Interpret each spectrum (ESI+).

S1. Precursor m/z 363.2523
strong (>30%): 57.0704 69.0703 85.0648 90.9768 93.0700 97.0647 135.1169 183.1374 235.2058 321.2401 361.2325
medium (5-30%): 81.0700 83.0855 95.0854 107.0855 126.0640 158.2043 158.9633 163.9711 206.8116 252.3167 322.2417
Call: Ion formula probably C22H35O4+. This scan alone may not settle the call. Estimated probability 0.85. Retention time: 7.0 min.

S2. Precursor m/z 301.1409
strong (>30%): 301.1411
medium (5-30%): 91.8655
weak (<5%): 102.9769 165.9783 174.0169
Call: Ion formula probably C16H22NaO4+. This scan alone may not settle the call. Retention time: 6.7 min.

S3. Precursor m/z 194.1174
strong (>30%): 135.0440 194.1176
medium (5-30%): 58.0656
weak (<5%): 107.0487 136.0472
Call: Mass differences fit C3H9N to 135.0440. [M]+ of C11H16NO2; best candidate, uncertain: (4-carboxyphenyl)methyl-trimethylazanium, C[N+](C)(C)Cc1ccc(C(=O)O)cc1. Estimated probability 0.57. Retention time: 7.2 min.
Chance of each structure for C11H16NO2 [M]+: 57% (4-carboxyphenyl)methyl-trimethylazanium, C[N+](C)(C)Cc1ccc(C(=O)O)cc1; 6% (3-carboxyphenyl)methyl-trimethylazanium, C[N+](C)(C)Cc1cccc(C(=O)O)c1; 37% not listed

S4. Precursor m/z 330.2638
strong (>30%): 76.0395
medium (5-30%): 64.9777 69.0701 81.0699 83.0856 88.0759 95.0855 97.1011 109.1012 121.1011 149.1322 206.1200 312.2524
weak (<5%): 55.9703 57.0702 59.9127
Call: Mass differences fit H2O to 312.2524. Ion C18H36NO4+, likely [M+H]+ of C18H35NO4; structure open. Estimated probability 0.96. Retention time: 6.4 min.
Chance of each structure for C18H35NO4 [M+H]+: 22% 3-hydroxyhexadecanoyl glycine, CCCCCCCCCCCCCC(O)CC(=O)NCC(=O)O; 7% O=C(O)CNC(=O)CCCCCCCCCCCCCCCO (in silico); 71% not listed

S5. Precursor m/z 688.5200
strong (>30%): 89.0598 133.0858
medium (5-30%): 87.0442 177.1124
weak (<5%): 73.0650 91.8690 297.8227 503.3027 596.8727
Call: Ion C34H74NO12+, likely [M+NH4]+ of C34H70O12; structure open. Class: Organooxygen compounds. Estimated probability 0.88. Retention time: 6.6 min.
Chance of each structure for C34H70O12 [M+NH4]+: 36% CCCCCCCCCCCCOCCOCCOCCOCCOCCOCCOCCOCCOCCOCCOCCO; 4% CCCCCCCCCCC(C)OCCOCCOCCOCCOCCOCCOCCOCCOCCOCCOCCO (in silico); 60% not listed

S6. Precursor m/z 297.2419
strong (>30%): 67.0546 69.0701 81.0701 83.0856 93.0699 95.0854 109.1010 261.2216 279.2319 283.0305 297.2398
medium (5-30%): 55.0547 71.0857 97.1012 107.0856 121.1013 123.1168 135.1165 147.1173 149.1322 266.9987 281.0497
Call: Mass differences fit H2O to 279.2319, 2 H2O to 261.2216. Low-mass fragments fit 121.1013 C9H13+, 109.1010 C8H13+, 95.0854 C7H11+, 93.0699 C7H9+, 83.0856 C6H11+, 81.0701 C6H9+, 69.0701 C5H9+, 67.0546 C5H7+. Retention time: 6.7 min.

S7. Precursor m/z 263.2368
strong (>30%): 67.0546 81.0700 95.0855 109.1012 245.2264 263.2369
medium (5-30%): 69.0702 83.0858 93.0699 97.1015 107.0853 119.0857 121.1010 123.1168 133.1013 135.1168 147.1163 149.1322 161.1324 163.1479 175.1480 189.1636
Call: Mass differences fit H2O to 245.2264. Ion formula C18H31O+; adduct and structure open. Estimated probability 1.00. Retention time: 7.0 min.

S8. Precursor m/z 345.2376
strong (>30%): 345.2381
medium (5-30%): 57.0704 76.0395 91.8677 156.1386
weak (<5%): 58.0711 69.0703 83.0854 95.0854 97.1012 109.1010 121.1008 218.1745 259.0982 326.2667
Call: Low-mass fragments fit 156.1386 C9H18NO+, 121.1008 C9H13+, 109.1010 C8H13+, 97.1012 C7H13+, 95.0854 C7H11+, 83.0854 C6H11+, 76.0395 C2H6NO2+, 69.0703 C5H9+. Retention time: 6.8 min.

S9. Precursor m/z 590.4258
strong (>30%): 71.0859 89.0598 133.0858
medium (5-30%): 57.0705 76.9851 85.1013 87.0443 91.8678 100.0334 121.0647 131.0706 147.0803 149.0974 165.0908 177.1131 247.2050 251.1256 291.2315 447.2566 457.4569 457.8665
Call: Tentatively CCCCCCCCCc1ccc(OCCOCCOCCOCCOCCOCCOCCOCCO)cc1 or a related isomer (C31H56O9, [M+NH4]+). Class: Phenol ethers. Estimated probability 0.53. Retention time: 6.8 min.
Chance of each structure for C31H56O9 [M+NH4]+: 42% CCCCCCCCCc1ccc(OCCOCCOCCOCCOCCOCCOCCOCCO)cc1; 7% CCCCCCC(C)(C)c1ccc(OCCOCCOCCOCCOCCOCCOCCOCCO)cc1; 3% CCC(C)CCC(CC)c1ccc(OCCOCCOCCOCCOCCOCCOCCOCCO)cc1; 48% not listed

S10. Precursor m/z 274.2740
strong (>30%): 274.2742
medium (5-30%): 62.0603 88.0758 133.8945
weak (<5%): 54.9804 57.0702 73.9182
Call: Ion formula C16H36NO2+; adduct and structure open. Estimated probability 1.00. Retention time: 6.4 min.
Chance of each structure: 30% Palmitic acid, CCCCCCCCCCCCCCCC(=O)O as [M+NH4]+; 10% Lauryldiethanolamine, CCCCCCCCCCCCN(CCO)CCO as [M+H]+; 60% not listed

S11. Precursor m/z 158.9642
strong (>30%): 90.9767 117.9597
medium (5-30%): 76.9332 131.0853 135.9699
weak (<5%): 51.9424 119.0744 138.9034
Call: Likely inorganic or metal-containing ion. Estimated probability 0.80. Retention time: 7.2 min.

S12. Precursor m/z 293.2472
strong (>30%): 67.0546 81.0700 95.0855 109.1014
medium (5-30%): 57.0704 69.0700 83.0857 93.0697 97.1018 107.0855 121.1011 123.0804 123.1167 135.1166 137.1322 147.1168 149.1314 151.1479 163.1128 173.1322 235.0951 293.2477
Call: Tentatively the lipid FA 18:3 methyl ester (C19H32O2, [M+H]+). Estimated probability 0.57. Retention time: 7.2 min.

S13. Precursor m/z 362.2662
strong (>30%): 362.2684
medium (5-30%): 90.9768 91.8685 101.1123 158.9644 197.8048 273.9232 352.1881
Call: Ion formula probably C20H37NNaO3+. Another ion of the same compound would help confirm this. Retention time: 6.4 min.

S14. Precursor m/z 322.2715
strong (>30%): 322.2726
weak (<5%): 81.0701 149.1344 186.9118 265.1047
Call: Ion formula C18H37NNaO2+; adduct and structure open. Another ion of the same compound would help confirm this. Retention time: 7.2 min.

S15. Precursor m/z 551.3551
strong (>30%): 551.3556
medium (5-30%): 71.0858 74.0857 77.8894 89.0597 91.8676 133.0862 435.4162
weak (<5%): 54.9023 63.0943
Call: Ion formula C29H52NaO8+; adduct and structure open. Another ion of the same compound would help confirm this. Retention time: 6.8 min.

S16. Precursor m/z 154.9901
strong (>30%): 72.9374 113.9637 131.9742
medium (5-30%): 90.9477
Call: Likely inorganic or metal-containing ion. Estimated probability 0.80. Retention time: 6.9 min.

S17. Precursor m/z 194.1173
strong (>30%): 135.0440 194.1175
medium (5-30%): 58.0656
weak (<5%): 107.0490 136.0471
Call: Mass differences fit C3H9N to 135.0440. [M]+ of C11H16NO2; best candidate, uncertain: (4-carboxyphenyl)methyl-trimethylazanium, C[N+](C)(C)Cc1ccc(C(=O)O)cc1. Estimated probability 0.58. Retention time: 6.7 min.
Chance of each structure for C11H16NO2 [M]+: 58% (4-carboxyphenyl)methyl-trimethylazanium, C[N+](C)(C)Cc1ccc(C(=O)O)cc1; 6% (3-carboxyphenyl)methyl-trimethylazanium, C[N+](C)(C)Cc1cccc(C(=O)O)c1; 36% not listed

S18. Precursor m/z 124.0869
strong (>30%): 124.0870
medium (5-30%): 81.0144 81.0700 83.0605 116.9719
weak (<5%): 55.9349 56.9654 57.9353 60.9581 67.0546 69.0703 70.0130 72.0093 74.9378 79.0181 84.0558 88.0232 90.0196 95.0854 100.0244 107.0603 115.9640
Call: Mass differences fit NH3 to 107.0603. Ion formula C6H10N3+; adduct and structure open. Retention time: 7.2 min.

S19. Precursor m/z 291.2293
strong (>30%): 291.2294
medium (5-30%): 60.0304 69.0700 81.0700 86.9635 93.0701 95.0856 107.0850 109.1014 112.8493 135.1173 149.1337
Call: Ion C17H32NaO2+, likely [M+Na]+ of C17H32O2; structure open. Another ion of the same compound would help confirm this. Estimated probability 0.80. Retention time: 6.6 min.

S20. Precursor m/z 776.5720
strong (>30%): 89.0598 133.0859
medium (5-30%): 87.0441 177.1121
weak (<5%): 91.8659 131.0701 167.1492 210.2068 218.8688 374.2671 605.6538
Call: Ion formula probably C38H82NO14+. Estimated probability 0.50. Retention time: 6.6 min.
Chance of each structure for C38H78O14 [M+NH4]+: 42% CCCCCCCCCCCCOCCOCCOCCOCCOCCOCCOCCOCCOCCOCCOCCOCCOCCO; 58% not listed

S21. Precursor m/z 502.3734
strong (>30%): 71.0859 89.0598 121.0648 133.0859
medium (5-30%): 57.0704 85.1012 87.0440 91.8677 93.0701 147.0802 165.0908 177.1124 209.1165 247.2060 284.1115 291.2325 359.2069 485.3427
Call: Tentatively CCCCCCCCCc1ccc(OCCOCCOCCOCCOCCOCCO)cc1 or a related isomer (C27H48O7, [M+NH4]+). Estimated probability 0.51. Retention time: 6.9 min.
Chance of each structure for C27H48O7 [M+NH4]+: 21% CCCCCCC(C)(C)c1ccc(OCCOCCOCCOCCOCCOCCO)cc1; 14% CCCCCCCCCc1ccc(OCCOCCOCCOCCOCCOCCO)cc1; 65% not listed

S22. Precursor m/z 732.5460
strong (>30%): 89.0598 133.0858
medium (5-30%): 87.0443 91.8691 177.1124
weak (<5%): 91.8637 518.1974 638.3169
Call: Tentatively CCCCCCCCCCCCOCCOCCOCCOCCOCCOCCOCCOCCOCCOCCOCCOCCO or a related isomer (C36H74O13, [M+NH4]+). Estimated probability 0.58. Retention time: 6.6 min.
Chance of each structure for C36H74O13 [M+NH4]+: 58% CCCCCCCCCCCCOCCOCCOCCOCCOCCOCCOCCOCCOCCOCCOCCOCCO; 3% CCCCCCCCCCCCC(O)COCCOCCOCCOCCOCCOCCOCCOCCOCCOCCOCCO; 39% not listed

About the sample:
Mass spectrometer: Q Exactive
Study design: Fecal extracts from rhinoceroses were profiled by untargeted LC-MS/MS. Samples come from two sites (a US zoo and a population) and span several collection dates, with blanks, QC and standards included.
Run type: pooled QC
Method: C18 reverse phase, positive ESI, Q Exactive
Data set: SD Zoo - Rhino fecal samples 2019
